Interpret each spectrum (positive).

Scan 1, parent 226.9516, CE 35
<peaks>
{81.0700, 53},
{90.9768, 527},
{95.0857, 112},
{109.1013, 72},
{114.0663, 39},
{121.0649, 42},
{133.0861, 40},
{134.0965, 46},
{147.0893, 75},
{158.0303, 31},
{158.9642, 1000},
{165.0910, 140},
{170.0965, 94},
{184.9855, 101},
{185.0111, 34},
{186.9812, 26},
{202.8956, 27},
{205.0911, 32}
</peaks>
Reads as inorganic or metal-containing ion.

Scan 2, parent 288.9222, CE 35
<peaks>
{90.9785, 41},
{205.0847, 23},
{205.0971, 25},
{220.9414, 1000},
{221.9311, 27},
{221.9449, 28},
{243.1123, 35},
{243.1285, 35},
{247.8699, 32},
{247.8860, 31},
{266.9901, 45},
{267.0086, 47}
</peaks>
Reads as inorganic or metal-containing ion.

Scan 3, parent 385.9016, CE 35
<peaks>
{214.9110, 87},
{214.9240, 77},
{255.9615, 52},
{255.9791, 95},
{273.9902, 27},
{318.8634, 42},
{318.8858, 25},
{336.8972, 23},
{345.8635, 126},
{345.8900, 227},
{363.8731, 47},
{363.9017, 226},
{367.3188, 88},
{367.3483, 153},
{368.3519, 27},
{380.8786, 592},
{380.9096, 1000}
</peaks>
Reads as inorganic or metal-containing ion.

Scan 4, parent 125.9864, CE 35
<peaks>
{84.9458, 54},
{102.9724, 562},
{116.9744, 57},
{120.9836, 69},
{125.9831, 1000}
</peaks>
Reads as inorganic or metal-containing ion.

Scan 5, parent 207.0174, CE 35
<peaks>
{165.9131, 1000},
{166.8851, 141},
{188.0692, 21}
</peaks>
Reads as inorganic or metal-containing ion.

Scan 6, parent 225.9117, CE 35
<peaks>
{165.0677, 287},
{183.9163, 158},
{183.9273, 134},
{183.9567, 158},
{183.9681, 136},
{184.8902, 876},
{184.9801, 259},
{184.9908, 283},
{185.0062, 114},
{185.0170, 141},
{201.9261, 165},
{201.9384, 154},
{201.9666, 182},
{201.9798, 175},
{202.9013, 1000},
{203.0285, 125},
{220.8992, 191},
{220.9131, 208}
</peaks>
Reads as inorganic or metal-containing ion.

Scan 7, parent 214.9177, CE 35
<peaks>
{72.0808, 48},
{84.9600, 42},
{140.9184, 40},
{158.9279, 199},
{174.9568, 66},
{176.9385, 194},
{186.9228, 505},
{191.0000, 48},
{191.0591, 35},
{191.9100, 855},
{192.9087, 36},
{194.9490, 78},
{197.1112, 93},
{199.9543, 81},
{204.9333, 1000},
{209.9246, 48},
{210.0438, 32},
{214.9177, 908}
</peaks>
Reads as inorganic or metal-containing ion.

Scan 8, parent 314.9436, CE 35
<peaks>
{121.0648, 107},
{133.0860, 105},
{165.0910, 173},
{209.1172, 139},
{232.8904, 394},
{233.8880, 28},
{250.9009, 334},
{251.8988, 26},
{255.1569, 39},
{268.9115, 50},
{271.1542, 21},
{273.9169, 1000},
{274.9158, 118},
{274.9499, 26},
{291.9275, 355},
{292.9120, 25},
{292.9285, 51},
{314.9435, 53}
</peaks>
Reads as inorganic or metal-containing ion.

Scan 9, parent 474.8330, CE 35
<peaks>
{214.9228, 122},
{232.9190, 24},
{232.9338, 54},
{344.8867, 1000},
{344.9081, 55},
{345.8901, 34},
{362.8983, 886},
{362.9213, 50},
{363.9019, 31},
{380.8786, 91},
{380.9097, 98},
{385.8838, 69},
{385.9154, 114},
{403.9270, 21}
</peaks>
Reads as inorganic or metal-containing ion.

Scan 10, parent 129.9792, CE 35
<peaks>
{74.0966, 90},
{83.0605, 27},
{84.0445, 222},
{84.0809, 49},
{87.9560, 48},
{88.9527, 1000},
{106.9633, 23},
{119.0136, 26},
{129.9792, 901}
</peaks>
Reads as nickel adduct ion (NiC3H6NO+).

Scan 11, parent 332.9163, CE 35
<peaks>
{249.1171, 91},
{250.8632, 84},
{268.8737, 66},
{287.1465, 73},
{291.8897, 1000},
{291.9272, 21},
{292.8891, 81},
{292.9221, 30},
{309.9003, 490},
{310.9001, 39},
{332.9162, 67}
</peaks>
Reads as inorganic or metal-containing ion.

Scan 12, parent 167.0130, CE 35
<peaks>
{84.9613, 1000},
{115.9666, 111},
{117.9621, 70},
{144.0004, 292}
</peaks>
Reads as manganese adduct ion (MnC6H10NO+).

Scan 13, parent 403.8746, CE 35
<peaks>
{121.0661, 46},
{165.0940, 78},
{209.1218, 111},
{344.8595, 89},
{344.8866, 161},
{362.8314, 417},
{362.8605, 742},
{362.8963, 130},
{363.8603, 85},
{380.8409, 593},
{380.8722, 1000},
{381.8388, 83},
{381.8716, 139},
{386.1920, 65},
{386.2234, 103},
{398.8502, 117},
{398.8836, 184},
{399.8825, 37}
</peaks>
Reads as inorganic or metal-containing ion.

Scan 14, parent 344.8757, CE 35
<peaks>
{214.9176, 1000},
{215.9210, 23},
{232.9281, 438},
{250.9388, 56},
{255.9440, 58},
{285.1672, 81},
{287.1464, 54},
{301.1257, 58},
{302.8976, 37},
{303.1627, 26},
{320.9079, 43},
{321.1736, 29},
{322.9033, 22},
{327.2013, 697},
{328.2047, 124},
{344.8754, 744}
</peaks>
Reads as inorganic or metal-containing ion.

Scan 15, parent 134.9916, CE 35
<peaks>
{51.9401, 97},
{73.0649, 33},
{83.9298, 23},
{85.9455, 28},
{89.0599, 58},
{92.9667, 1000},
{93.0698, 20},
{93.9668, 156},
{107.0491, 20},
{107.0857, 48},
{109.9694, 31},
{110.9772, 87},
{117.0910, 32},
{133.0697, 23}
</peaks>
Reads as inorganic or metal-containing ion.

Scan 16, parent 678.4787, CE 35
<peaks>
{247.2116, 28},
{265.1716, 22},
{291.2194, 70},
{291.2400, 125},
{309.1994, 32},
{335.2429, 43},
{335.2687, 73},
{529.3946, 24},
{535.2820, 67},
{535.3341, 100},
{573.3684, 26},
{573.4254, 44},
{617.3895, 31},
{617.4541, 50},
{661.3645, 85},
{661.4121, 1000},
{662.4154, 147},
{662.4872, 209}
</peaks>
Tentative composition C35H68NO11+. Another ion of the same compound would help confirm this. Much of the strong signal is not assigned to this ion.

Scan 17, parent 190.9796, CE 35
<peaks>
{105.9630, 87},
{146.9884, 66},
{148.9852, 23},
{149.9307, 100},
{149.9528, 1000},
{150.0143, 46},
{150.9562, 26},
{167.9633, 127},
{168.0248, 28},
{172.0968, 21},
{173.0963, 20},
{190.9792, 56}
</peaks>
Reads as inorganic or metal-containing ion.

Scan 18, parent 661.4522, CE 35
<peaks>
{235.1329, 119} C14H19O3+,
{247.2056, 231} C17H27O+,
{255.1588, 89} C14H23O4+,
{265.1644, 86} C12H25O6+,
{291.2318, 1000} C19H31O2+,
{292.2353, 101},
{299.1853, 107} C16H27O5+,
{309.1906, 111} C14H29O7+,
{317.2473, 120} C21H33O2+,
{335.2580, 438} C21H35O3+,
{353.2166, 84} C16H33O8+,
{447.2585, 87} C22H39O9+,
{491.2848, 163} C24H43O10+ (C11H22O lost),
{529.3737, 92} C29H53O8+ (C6H12O3 lost),
{535.3110, 583} C26H47O11+ (C9H18 lost),
{536.3145, 91},
{573.3993, 236} C31H57O9+ (C4H8O2 lost),
{617.4255, 621} C33H61O10+ (C2H4O lost)
</peaks>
Likely formula C35H64O11 ([M+H]+, ion C35H65O11+).

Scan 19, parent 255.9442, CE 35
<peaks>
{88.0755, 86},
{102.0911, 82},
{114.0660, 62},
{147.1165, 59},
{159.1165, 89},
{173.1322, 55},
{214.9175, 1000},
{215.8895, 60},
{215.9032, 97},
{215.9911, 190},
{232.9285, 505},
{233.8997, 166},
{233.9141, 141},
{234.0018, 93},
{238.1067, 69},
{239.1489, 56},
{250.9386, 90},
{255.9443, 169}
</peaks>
Reads as inorganic or metal-containing ion.

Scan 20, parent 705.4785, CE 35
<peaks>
{235.1329, 107} C14H19O3+,
{247.2055, 266} C17H27O+,
{265.1646, 119} C12H25O6+,
{291.2319, 1000} C19H31O2+,
{292.2352, 101},
{299.1855, 155} C16H27O5+,
{309.1908, 139} C14H29O7+,
{317.2479, 140} C21H33O2+,
{335.2580, 483} C21H35O3+,
{353.2172, 111} C16H33O8+,
{535.3111, 126} C26H47O11+ (C11H22O lost),
{573.3999, 121} C31H57O9+ (C6H12O3 lost),
{579.3371, 554} C28H51O12+ (C9H18 lost),
{617.4254, 282} C33H61O10+ (C4H8O2 lost),
{646.3577, 109},
{661.4518, 658} C35H65O11+ (C2H4O lost),
{670.3531, 211},
{670.8561, 101}
</peaks>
Likely formula C37H68O12 ([M+H]+, ion C37H69O12+).

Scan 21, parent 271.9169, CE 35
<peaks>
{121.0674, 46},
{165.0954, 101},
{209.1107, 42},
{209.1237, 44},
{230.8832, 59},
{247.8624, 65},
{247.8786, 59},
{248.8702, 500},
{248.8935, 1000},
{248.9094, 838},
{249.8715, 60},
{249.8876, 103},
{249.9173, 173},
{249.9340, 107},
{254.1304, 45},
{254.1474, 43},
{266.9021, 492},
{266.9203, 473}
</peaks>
Reads as inorganic or metal-containing ion.

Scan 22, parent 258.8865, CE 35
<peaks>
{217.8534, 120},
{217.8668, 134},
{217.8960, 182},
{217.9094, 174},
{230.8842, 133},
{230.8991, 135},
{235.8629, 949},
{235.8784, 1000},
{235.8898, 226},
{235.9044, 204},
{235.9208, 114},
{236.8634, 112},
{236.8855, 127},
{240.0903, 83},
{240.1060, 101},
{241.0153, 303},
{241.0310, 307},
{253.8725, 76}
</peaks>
Reads as inorganic or metal-containing ion.

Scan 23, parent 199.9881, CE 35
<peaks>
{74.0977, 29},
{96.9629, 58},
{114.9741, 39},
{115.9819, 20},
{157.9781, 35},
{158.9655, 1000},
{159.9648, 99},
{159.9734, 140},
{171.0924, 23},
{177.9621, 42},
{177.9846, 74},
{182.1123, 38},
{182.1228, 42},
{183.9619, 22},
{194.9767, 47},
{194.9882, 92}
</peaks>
Reads as inorganic or metal-containing ion.

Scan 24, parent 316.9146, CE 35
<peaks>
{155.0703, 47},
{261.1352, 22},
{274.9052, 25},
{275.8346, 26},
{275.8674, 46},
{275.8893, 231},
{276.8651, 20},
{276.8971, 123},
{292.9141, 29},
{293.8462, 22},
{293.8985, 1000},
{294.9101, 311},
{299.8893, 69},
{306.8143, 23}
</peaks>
Reads as inorganic or metal-containing ion.

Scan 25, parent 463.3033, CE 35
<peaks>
{199.0940, 180} C8H16NaO4+,
{215.0891, 111} C8H16NaO5+,
{243.1203, 55},
{337.1620, 1000} C16H26NaO6+ (C9H18 lost),
{337.2521, 114},
{338.1655, 120},
{338.2553, 126},
{339.2685, 119},
{343.2086, 93},
{377.1934, 233} C19H30NaO6+ (C6H14 lost),
{419.2256, 52},
{421.7934, 148},
{435.7208, 129},
{435.7620, 70},
{440.1554, 49},
{441.0989, 171},
{447.2589, 47},
{463.3028, 453} C25H44NaO6+ (precursor)
</peaks>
Tentative composition C25H44NaO6+.
